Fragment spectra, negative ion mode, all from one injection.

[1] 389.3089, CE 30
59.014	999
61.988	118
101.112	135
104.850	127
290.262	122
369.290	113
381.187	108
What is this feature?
Ranked ion formulas (unconfirmed): C22H45O3S-, score 0.21. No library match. The spectrum may be mixed. It comes off at 26.5 min.

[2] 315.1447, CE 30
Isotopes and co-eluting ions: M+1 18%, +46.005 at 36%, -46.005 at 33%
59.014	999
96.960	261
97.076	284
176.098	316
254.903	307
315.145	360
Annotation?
Best ion formula, uncertain: C15H23O7-. This scan alone may not settle the call. It comes off at 26.5 min.

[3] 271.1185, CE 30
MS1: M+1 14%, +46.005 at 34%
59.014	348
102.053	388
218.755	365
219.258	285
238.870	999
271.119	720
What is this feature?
Ion formula C13H19O6-; adduct and structure open. This scan alone may not settle the call. It comes off at 26.5 min.

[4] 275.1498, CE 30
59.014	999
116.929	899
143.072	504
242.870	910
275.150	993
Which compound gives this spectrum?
Best ion formula, uncertain: C13H23O6-. The spectrum may be mixed. It comes off at 26.5 min.

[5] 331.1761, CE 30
59.014	999	C2H3O2-
100.137	131
162.812	129
254.713	133
271.120	171
Identity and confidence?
Ion formula C16H27O7-; adduct and structure open. This scan alone may not settle the call. (p = 0.96) The spectrum may be mixed. It comes off at 26.5 min.

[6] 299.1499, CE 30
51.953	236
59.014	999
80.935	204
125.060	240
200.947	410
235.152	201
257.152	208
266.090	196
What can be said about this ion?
Best ion formula, uncertain: C15H23O6-. This scan alone may not settle the call. The spectrum may be mixed. It comes off at 26.5 min.

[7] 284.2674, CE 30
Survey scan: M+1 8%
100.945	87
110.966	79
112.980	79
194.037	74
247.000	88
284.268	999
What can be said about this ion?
Best ion formula, uncertain: C18H35O2-. The selected precursor is its M+1 isotope peak. It comes off at 26.5 min.

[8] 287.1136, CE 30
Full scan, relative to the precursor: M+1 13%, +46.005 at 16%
59.014	999	C2H3O2-
87.896	267
99.045	253	C5H7O2- (loss of C8H12O5)
232.926	230
268.097	230
What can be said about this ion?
Best ion formula, uncertain: C13H19O7-. This scan alone may not settle the call. (p = 0.87). It comes off at 26.5 min.

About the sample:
Sample origin: Caenorhabditis elegans
Acquired on: Thermo Orbitrap ID-X Tribrid
Preparation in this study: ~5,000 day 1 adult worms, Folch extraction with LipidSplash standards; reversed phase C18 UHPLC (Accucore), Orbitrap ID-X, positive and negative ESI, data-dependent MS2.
Time: day 1 adult
Medium: NGM plates with OP50, 51 mM NaCl
Material: whole worms (day 1 adults)
Genotype: wild type
Method: negative mode lipidomics, C18
Dataset: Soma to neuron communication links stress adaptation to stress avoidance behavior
